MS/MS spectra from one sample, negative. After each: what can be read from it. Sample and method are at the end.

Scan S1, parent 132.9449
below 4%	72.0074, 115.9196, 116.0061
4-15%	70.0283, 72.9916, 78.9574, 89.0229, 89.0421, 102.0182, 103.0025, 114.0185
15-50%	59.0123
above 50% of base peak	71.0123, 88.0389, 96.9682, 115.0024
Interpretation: Precursor loses HCl to 96.9682. No confident formula. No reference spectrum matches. The spectrum may be mixed. Retention 83 s. Energy setting: 30.

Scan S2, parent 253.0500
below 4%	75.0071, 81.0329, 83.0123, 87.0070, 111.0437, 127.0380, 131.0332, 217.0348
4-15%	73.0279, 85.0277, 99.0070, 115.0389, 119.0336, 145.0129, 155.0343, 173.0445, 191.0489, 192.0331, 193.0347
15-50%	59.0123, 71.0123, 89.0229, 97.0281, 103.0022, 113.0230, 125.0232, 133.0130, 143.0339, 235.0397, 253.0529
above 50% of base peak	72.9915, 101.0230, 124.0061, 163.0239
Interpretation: The ion is C8H14O7P-. May be an in-source fragment. The spectrum may be mixed. Retention 83 s. Energy setting: 30.
Fragment ions: 155.0343 C7H7O4- loss of CH7O3P | 143.0339 C6H7O4- | 125.0232 C6H5O3- | 119.0336 C4H7O4- | 115.0389 C5H7O3- | 113.0230 C5H5O3- | 103.0022 C3H3O4- | 101.0230 C4H5O3- | 99.0070 C4H3O3- | 97.0281 C5H5O2- | 89.0229 C3H5O3- | 85.0277 C4H5O2- | 73.0279 C3H5O2- | 72.9915 C2HO3- | 71.0123 C3H3O2- | 59.0123 C2H3O2-

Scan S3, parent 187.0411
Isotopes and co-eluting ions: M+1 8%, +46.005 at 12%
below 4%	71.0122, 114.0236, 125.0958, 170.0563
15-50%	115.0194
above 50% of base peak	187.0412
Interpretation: Low-mass fragments fit 71.0122 C3H3O2-. Formula candidates: C8H11O3S-, score 0.20. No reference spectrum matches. Retention 83 s. Energy setting: 30.

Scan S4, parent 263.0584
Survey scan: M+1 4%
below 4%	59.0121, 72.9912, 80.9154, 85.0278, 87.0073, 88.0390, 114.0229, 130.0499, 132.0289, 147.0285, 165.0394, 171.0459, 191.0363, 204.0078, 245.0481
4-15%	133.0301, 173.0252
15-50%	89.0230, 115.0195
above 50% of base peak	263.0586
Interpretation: Low-mass fragments fit 89.0230 C3H5O3-, 87.0073 C3H3O3-. Commonly read as 89.0230 (lactate), though other structures fit. No confident formula. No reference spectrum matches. Retention 83 s. Energy setting: 30.

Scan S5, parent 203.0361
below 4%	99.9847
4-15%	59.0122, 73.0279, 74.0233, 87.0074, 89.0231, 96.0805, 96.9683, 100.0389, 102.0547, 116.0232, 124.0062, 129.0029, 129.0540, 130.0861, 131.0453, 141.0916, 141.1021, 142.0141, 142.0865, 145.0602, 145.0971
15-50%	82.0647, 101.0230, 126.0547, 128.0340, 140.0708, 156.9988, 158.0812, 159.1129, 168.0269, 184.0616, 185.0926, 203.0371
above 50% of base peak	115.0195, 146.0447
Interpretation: Low-mass fragments fit 89.0231 C3H5O3-, 73.0279 C3H5O2-, 59.0122 C2H3O2-. No confident formula. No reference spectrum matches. The spectrum may be mixed. Retention 85 s. Energy setting: 30.

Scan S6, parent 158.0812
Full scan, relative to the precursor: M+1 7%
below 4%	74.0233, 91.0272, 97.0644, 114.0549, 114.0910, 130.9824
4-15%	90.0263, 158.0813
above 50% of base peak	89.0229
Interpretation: Likely formula C7H13NO3 ([M-H]-, ion C7H12NO3-). Retention 85 s. Energy setting: 30.
Fragment ions: 158.0813 C7H12NO3- (precursor) | 89.0229 C3H5O3- loss of C4H7N

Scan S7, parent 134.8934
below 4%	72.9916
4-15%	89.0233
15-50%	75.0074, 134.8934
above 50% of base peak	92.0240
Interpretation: No confident formula. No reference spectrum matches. Retention 85 s. Energy setting: 30.

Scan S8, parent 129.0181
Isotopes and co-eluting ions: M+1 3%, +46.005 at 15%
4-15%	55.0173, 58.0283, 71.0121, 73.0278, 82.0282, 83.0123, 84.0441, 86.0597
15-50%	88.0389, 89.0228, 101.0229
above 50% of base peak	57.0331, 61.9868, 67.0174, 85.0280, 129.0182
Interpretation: The ion is C5H5O4-. A better scan would help confirm this. Retention 86 s. Energy setting: 30.
Fragment ions: 129.0182 C5H5O4- (precursor) | 101.0229 C4H5O3- loss of CO | 85.0280 C4H5O2- loss of CO2 | 83.0123 C4H3O2- loss of CH2O2 | 73.0278 C3H5O2- loss of C2O2 | 71.0121 C3H3O2- loss of C2H2O2 | 67.0174 C4H3O- loss of CH2O3 | 57.0331 C3H5O- loss of C2O3 | 55.0173 C3H3O- loss of C2H2O3

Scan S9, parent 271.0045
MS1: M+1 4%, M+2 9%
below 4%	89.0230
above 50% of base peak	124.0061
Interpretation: Ion formula probably C4H12N2NaO6S2-. This ion alone may not settle the call. Retention 86 s. Energy setting: 30.
Fragment ions: 124.0061 C2H6NO3S-

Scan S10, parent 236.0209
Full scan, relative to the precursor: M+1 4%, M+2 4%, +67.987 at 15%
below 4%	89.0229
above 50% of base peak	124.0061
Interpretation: Formula candidates: C7H10NO6S-, score 0.70. Top candidate: [M-H]- of C7H11NO6S. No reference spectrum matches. Retention 86 s. Energy setting: 30.

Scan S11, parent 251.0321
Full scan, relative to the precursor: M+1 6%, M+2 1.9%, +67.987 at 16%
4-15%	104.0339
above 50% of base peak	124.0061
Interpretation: Low-mass fragments fit 104.0339 C3H6NO3-. Formula candidates: C7H11N2O6S-, score 0.26. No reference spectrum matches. Retention 86 s. Energy setting: 30.

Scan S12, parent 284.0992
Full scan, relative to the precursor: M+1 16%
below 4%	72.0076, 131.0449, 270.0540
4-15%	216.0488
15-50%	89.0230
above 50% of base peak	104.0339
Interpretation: Likely formula C9H19NO9 ([M-H]-, ion C9H18NO9-). Retention 87 s. Energy setting: 30.
Chance of each structure: NC(CO)C(=O)OC(O)C(O)C(O)C(O)C(O)CO as [M-H]- (in silico) (16%) | NC(CO)C(=O)OCC(O)C(O)C(O)CO as [M+HCOO]- (7%) | something else (77%)
Fragment ions: 216.0488 C8H10NO6- loss of CH8O3 | 104.0339 C3H6NO3- | 89.0230 C3H5O3-

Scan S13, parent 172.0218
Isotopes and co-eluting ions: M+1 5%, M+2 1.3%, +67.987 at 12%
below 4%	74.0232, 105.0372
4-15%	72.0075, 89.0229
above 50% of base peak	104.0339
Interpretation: Likely formula C3H7NO3 ([M-H+HCOONa]-, ion C4H7NNaO5-). This ion alone may not settle the call. Retention 87 s. Energy setting: 30.
Fragment ions: 104.0339 C3H6NO3- loss of CHNaO2 | 89.0229 C3H5O3- loss of CH2NNaO2

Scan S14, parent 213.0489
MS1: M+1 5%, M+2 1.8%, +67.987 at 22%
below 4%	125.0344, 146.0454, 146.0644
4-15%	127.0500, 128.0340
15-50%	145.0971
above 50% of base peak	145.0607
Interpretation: Likely formula C5H10N2O3 ([M-H+HCOONa]-, ion C6H10N2NaO5-). This ion alone may not settle the call. Retention 87 s. Energy setting: 30.
Fragment ions: 145.0607 C5H9N2O3- loss of CHNaO2 | 128.0340 C5H6NO3- loss of CH4NNaO2 | 127.0500 C5H7N2O2- loss of CH3NaO3

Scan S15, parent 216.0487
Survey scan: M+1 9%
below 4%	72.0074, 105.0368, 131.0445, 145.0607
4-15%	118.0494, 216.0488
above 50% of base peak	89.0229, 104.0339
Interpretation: Formula candidates: C8H10NO6-, score 0.63. Top candidate: [M-H]- of C8H11NO6. Under C8H10NO6-: assigned ions: 118.0494 C4H8NO3-, 104.0339 C3H6NO3-, 89.0229 C3H5O3-. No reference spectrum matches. Retention 87 s. Energy setting: 30.

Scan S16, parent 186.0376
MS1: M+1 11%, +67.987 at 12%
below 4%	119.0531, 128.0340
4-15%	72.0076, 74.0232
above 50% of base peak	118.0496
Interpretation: [M-H+HCOONa]- of C4H9NO3; best candidate, uncertain: threonine, CC(O)C(N)C(=O)O. This ion alone may not settle the call. Retention 88 s. Energy setting: 30.
Fragment ions: 118.0496 C4H8NO3- loss of CHNaO2 | 74.0232 C2H4NO2-

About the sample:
Source: Mus musculus
Mass spectrometer: Thermo Q Exactive Orbitrap
Material: kidney
Method: negative mode
Time: day 21 after surgery
Strain: C57BL/6
Treatment: unilateral ischemia-reperfusion (UIR)
Run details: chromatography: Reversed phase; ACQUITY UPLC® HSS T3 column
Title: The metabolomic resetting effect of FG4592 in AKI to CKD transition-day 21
